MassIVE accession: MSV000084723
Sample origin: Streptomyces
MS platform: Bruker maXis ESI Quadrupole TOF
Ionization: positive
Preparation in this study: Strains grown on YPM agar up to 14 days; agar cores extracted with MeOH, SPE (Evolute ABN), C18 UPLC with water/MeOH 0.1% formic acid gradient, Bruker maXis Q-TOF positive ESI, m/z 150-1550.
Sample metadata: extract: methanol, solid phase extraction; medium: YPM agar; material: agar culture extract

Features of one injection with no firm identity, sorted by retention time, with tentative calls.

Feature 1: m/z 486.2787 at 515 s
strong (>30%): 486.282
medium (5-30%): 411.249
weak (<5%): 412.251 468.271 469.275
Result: Ion C26H41NNaO6+, likely [M+Na]+ of C26H41NO6; structure open. Class: Steroids and steroid derivatives. This scan alone may not settle the call.
Annotated peaks: 486.282 C26H41NNaO6+ precursor; 468.271 C26H39NNaO5+; 411.249 C24H36NaO4+

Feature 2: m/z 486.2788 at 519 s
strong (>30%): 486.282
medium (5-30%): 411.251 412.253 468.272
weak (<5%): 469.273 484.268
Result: Ion C26H41NNaO6+, likely [M+Na]+ of C26H41NO6; structure open.
Chance of each structure for C26H41NO6 [M+Na]+: CC(CCC(=O)NCC(=O)O)C1CCC2C3C(O)CC4CC(=O)CCC4(C)C3CC(O)C12C (in silico) (10%); none of these (90%)
Annotated peaks: 486.282 C26H41NNaO6+ precursor; 468.272 C26H39NNaO5+; 411.251 C24H36NaO4+

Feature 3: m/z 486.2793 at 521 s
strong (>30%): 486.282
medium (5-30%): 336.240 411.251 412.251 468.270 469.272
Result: Ion C26H41NNaO6+, likely [M+Na]+ of C26H41NO6; structure open.
Chance of each structure for C26H41NO6 [M+Na]+: CC(CCC(=O)NCC(=O)O)C1CCC2C3C(O)CC4CC(=O)CCC4(C)C3CC(O)C12C (in silico) (10%); none of these (90%)
Annotated peaks: 486.282 C26H41NNaO6+ precursor; 468.270 C26H39NNaO5+; 411.251 C24H36NaO4+; 336.240 C16H34NO6+

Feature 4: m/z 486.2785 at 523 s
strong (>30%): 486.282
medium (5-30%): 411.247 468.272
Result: Ion C26H41NNaO6+, likely [M+Na]+ of C26H41NO6; structure open. Class: Steroids and steroid derivatives. This scan alone may not settle the call.
Annotated peaks: 486.282 C26H41NNaO6+ precursor; 468.272 C26H39NNaO5+; 411.247 C24H36NaO4+

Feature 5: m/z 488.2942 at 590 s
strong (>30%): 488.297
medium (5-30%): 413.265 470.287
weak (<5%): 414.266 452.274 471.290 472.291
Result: Likely glycocholic acid, CC(CCC(=O)NCC(=O)O)C1CCC2C3C(O)CC4CC(O)CCC4(C)C3CC(O)C12C or a close isomer (C26H43NO6, [M+Na]+).
Chance of each structure for C26H43NO6 [M+Na]+: glycocholic acid, CC(CCC(=O)NCC(=O)O)C1CCC2C3C(O)CC4CC(O)CCC4(C)C3CC(O)C12C (39%); CC(CCC(=O)NCC(=O)O)C1CCC2C3CC(O)C4CC(O)CCC4(C)C3CC(O)C12C (11%); CC(CCC(=O)NCC(=O)O)C1CCC2C3(O)CCC4CC(O)CCC4(C)C3CC(O)C12C (5%); none of these (45%)
Annotated peaks: 488.297 C26H43NNaO6+ precursor; 470.287 C26H41NNaO5+; 413.265 C24H38NaO4+

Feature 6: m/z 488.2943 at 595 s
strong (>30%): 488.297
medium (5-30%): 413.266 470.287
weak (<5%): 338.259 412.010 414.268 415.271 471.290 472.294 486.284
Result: Likely glycocholic acid, CC(CCC(=O)NCC(=O)O)C1CCC2C3C(O)CC4CC(O)CCC4(C)C3CC(O)C12C or a close isomer (C26H43NO6, [M+Na]+). Class: Steroids and steroid derivatives.
Chance of each structure for C26H43NO6 [M+Na]+: glycocholic acid, CC(CCC(=O)NCC(=O)O)C1CCC2C3C(O)CC4CC(O)CCC4(C)C3CC(O)C12C (39%); CC(CCC(=O)NCC(=O)O)C1CCC2C3CC(O)C4CC(O)CCC4(C)C3CC(O)C12C (11%); CC(CCC(=O)NCC(=O)O)C1CCC2C3(O)CCC4CC(O)CCC4(C)C3CC(O)C12C (5%); none of these (45%)
Annotated peaks: 488.297 C26H43NNaO6+ precursor; 470.287 C26H41NNaO5+; 413.266 C24H38NaO4+

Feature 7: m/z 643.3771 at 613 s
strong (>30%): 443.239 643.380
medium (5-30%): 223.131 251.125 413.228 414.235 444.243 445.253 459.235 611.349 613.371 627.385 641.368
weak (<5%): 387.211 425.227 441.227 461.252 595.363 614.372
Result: Precursor loses CH2O to 613.371. Ranked ion formulas (unconfirmed): C32H55N2O11+ (score 0.19, explains 100%). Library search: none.

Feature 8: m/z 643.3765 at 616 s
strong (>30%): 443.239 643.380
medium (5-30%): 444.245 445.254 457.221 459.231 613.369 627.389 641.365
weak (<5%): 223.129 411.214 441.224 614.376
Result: Precursor loses CH2O to 613.369. Ranked ion formulas (unconfirmed): C44H51O4+ (score 0.19, explains 95%). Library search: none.

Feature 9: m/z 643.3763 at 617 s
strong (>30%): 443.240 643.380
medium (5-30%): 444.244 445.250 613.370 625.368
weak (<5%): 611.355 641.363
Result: Precursor loses CH2O to 613.370. Ranked ion formulas (unconfirmed): C44H51O4+ (score 0.49, explains 100%); C32H55N2O11+ (score 0.18, explains 100%). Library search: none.

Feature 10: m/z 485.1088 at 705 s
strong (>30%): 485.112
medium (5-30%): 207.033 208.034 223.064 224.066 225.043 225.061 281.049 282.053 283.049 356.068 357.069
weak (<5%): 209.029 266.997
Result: Reads as siloxane background ion.

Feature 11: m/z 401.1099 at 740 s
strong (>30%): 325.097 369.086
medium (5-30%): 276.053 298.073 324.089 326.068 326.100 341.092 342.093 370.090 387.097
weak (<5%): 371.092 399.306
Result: Tentatively Nataxazole, COC(=O)c1cccc2oc(-c3cccc4oc(-c5c(C)cccc5O)nc34)nc12 (C23H16N2O5, [M+H]+).
Chance of each structure for C23H16N2O5 [M+H]+: Nataxazole, COC(=O)c1cccc2oc(-c3cccc4oc(-c5c(C)cccc5O)nc34)nc12 (51%); COC(=O)c1cccc2oc(-c3cccc4oc(-c5ccc(OC)cc5)nc34)nc12 (5%); COC(=O)c1cccc2oc(-c3cccc4oc(-c5ccccc5OC)nc34)nc12 (3%); none of these (41%)
Annotated peaks: 387.097 C22H15N2O5+; 369.086 C22H13N2O4+; 341.092 C21H13N2O3+; 325.097 C21H13N2O2+; 324.089 C18H14NO5+; 298.073 C16H12NO5+

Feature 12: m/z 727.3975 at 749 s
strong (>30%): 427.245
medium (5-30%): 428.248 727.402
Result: Tentatively COC1C=CC=C(C)CC(C)C(O)C(C)C=C(C)C=C(C)C(=O)OC1C(C)C(O)C(C)C1(O)CC(OC(=O)C=CC(=O)O)C(C)C(C(C)C)O1 or a related isomer (C39H60O11, [M+Na]+).
Chance of each structure for C39H60O11 [M+Na]+: COC1C=CC=C(C)CC(C)C(O)C(C)C=C(C)C=C(C)C(=O)OC1C(C)C(O)C(C)C1(O)CC(OC(=O)C=CC(=O)O)C(C)C(C(C)C)O1 (36%); none of these (64%)
